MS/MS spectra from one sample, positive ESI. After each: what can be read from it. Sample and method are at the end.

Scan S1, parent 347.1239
138.0552 9 C7H8NO2+
164.0703 7 C9H10NO2+
166.0499 8 C8H8NO3+
182.0809 10 C9H12NO3+
226.0867 15 C14H12NO2+
240.1021 7 C15H14NO2+
241.0985 19
259.1073 5 C14H15N2O3+ loss of C3H4O3
268.0971 10 C16H14NO3+ loss of CH5NO3
269.0924 12 C15H13N2O3+ loss of C2H6O3
283.1064 7
283.1353 5
286.1080 8 C16H16NO4+ loss of CH3NO2
287.1030 26 C15H15N2O4+ loss of C2H4O2
301.1179 24 C16H17N2O4+ loss of CH2O2
301.1495 5
311.1020 8 C17H15N2O4+ loss of 2 H2O
312.1160 6
319.1290 8 C16H19N2O5+ loss of CO
329.1121 11
329.1475 9
347.1234 100 precursor
Result: Ion C17H19N2O6+, likely [M+H]+ of C17H18N2O6; structure open. Estimated probability 0.78. It comes off at 4.2 min.

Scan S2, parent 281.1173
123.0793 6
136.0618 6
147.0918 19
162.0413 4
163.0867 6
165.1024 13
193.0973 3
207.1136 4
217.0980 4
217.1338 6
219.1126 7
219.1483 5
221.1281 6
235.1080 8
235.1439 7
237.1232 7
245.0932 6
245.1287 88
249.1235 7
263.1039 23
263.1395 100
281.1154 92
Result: Ion formula probably C18H17O3+. The call may need more than this one scan. It comes off at 0.7 min.

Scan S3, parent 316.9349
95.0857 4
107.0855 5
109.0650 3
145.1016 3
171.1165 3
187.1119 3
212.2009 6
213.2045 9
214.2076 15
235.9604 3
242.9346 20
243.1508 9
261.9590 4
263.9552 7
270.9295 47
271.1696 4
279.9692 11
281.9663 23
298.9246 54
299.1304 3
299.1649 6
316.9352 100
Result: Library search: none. Formula candidates: C9H12BrCl2O3+ 0.15. Neutral losses: H2O to 298.9246, CH2O2 to 270.9295, C2H2O3 to 242.9346. Small ions: 109.0650 C7H9O+, 107.0855 C8H11+, 95.0857 C7H11+. It comes off at 7.3 min.

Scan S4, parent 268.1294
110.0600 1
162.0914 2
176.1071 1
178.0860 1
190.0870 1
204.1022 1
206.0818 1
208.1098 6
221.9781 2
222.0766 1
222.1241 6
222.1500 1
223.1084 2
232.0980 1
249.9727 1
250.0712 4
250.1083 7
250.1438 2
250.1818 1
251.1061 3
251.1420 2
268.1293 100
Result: Ion formula probably C12H18N3O4+. This ion alone may not settle the call. It comes off at 2.3 min.

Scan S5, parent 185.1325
79.0545 8 C6H7+
81.0701 8 C6H9+
83.0857 8 C6H11+
85.0650 8
93.0700 16 C7H9+ loss of C7H8
95.0856 22 C7H11+ loss of C7H6
105.0699 8 C8H9+ loss of C6H8
107.0857 21 C8H11+ loss of C6H6
109.0648 8
114.0916 7
114.9563 10
116.9721 11
117.9798 14
125.0963 7
129.0699 14 C10H9+ loss of C4H8
135.1170 8 C10H15+ loss of C4H2
143.0857 36 C11H11+ loss of C3H6
149.0964 7
157.1014 26 C12H13+ loss of C2H4
167.1068 9
170.1093 8 C13H14+•
185.1326 100 precursor
Result: Ion formula probably C14H17+. Estimated probability 0.90. It comes off at 9.0 min.

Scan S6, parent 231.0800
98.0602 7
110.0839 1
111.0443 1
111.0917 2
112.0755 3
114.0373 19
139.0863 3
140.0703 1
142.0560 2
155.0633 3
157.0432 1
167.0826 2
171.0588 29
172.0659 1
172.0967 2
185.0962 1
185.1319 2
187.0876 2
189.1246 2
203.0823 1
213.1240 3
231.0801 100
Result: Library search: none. Formula candidates: C9H15N2O3S+ 0.63. The first would be C9H14N2O3S as [M+H]+. Under C9H15N2O3S+: fragments: 172.0967 C8H14NO3+, 171.0588 C7H11N2OS+, 167.0826 C8H11N2O2+, 157.0432 C6H9N2OS+, 155.0633 C7H11N2S+, 140.0703 C7H10NO2+, 139.0863 C7H11N2O+, 114.0373 C5H8NS+, 112.0755 C6H10NO+, 111.0917 C6H11N2+, 111.0443 C6H7O2+, 98.0602 C5H8NO+. Neutral losses: C2H4O2 to 171.0588. It comes off at 1.2 min.

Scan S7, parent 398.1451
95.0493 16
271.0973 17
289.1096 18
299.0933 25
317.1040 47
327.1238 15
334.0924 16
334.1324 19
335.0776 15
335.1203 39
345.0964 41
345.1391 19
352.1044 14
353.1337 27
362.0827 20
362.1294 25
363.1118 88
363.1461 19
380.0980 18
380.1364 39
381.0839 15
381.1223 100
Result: Ion formula C18H24NO9+; adduct and structure open. A better scan would help confirm this. It comes off at 2.2 min.

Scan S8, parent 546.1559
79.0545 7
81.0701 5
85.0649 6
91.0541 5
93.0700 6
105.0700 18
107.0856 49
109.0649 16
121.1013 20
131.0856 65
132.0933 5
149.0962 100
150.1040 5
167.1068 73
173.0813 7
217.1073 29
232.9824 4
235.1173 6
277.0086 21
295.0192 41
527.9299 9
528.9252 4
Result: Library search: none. Formula candidates: C28H29NNaO7S+ 0.10. Small ions: 173.0813 C8H13O4+, 167.1068 C10H15O2+, 149.0962 C10H13O+, 131.0856 C10H11+, 121.1013 C9H13+, 109.0649 C7H9O+, 107.0856 C8H11+, 105.0700 C8H9+, 93.0700 C7H9+, 85.0649 C5H9O+, 79.0545 C6H7+. It comes off at 9.2 min.

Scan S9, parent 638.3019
83.0492 3
87.0441 29 C4H7O2+
89.0597 3
99.0441 5 C5H7O2+
105.0548 6 C4H9O3+
107.0855 4
131.0858 3
133.0860 3
135.0806 3
149.0960 3
155.0704 100 C8H11O3+
173.0809 18 C8H13O4+
191.0916 9 C8H15O5+
241.1067 10 C12H17O5+
259.1178 27 C12H19O6+
264.2688 3
277.1281 6 C12H21O7+
282.2795 4
345.1553 16 C16H25O8+
363.1652 7 C16H27O9+
431.1909 5 C20H31O10+
449.2015 4
Result: Likely CC(O)CC(=O)OC(C)CC(=O)OC(C)CC(=O)OC(C)CC(=O)OC(C)CC(=O)OC(C)CC(=O)OC(C)CC(=O)O (C28H44O15, [M+NH4]+). Likely class: Carboxylic acids and derivatives. Estimated probability 0.73. It comes off at 9.0 min.
Candidates for C28H44O15 [M+NH4]+, with the chance of each: CC(O)CC(=O)OC(C)CC(=O)OC(C)CC(=O)OC(C)CC(=O)OC(C)CC(=O)OC(C)CC(=O)OC(C)CC(=O)O (0.73); not listed (0.27)

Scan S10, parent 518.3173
81.0701 24 C6H9+
87.0442 24 C4H7O2+
89.0598 100 C4H9O2+
96.0809 10 C6H10N+
99.0805 47 C6H11O+
103.0391 83 C4H7O3+
114.0915 89 C6H12NO+
131.0703 7 C6H11O3+
133.0860 79 C6H13O3+
143.1069 27 C8H15O2+
147.0651 9 C6H11O4+
177.1123 15 C8H17O4+
187.1331 15 C10H19O3+
209.1651 15
227.1756 12
228.1598 28 C12H22NO3+
239.1488 7 C10H23O6+
322.2492 8
340.2593 6
341.2444 14
453.3444 8
501.2913 21 C22H45O12+ loss of NH3
Result: Ion formula probably C22H48NO12+. Estimated probability 0.56. It comes off at 5.3 min.

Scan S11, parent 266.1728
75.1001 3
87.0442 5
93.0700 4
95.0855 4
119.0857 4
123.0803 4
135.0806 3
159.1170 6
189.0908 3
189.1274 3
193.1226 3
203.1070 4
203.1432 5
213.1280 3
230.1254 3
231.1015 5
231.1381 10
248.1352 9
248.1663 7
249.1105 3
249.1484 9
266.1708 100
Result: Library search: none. No confident formula. Small ions: 95.0855 C7H11+, 87.0442 C4H7O2+. It comes off at 7.6 min.

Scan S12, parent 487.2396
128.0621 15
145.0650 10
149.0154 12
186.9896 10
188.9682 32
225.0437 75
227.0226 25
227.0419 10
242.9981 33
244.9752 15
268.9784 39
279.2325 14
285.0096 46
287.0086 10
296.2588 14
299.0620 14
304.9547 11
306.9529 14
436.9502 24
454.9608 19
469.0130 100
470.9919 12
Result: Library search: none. No confident formula. It comes off at 10.1 min.

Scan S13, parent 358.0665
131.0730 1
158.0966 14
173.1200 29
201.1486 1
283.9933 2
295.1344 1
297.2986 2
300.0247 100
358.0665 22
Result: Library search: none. Formula candidates: C12H18NNaO8P+ 0.46; C19H17ClNO2S+ 0.45. It comes off at 9.9 min.

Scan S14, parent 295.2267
79.0545 27 C6H7+
81.0701 35 C6H9+
93.0700 51 C7H9+
95.0856 41 C7H11+
99.0441 41 C5H7O2+
105.0700 44 C8H9+
107.0856 81 C8H11+
109.0650 35 C7H9O+
109.1013 29 C8H13+
115.1118 49 C7H15O+
116.1152 45
121.1012 41 C9H13+
123.0805 27 C8H11O+
131.0857 35 C10H11+
149.0962 44 C10H13O+
151.1119 27 C10H15O+
173.1536 39 C10H21O2+
174.1572 82
250.2097 94
277.1798 30
277.2159 74 C18H29O2+ loss of H2O
295.2265 100 precursor
Result: Ion C18H31O3+, likely [M+H]+ of C18H30O3; structure open. Estimated probability 0.83. It comes off at 8.2 min.

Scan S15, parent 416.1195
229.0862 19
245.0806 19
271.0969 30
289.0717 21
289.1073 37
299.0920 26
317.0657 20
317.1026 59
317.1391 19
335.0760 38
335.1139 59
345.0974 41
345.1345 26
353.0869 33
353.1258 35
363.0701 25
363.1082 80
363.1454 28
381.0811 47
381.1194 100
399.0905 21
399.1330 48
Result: Ion C17H22NO11+, likely [M+NH4]+ of C17H18O11; structure open. It comes off at 2.3 min.

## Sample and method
Source given for the study: environmental samples
MS platform: Q Exactive
Study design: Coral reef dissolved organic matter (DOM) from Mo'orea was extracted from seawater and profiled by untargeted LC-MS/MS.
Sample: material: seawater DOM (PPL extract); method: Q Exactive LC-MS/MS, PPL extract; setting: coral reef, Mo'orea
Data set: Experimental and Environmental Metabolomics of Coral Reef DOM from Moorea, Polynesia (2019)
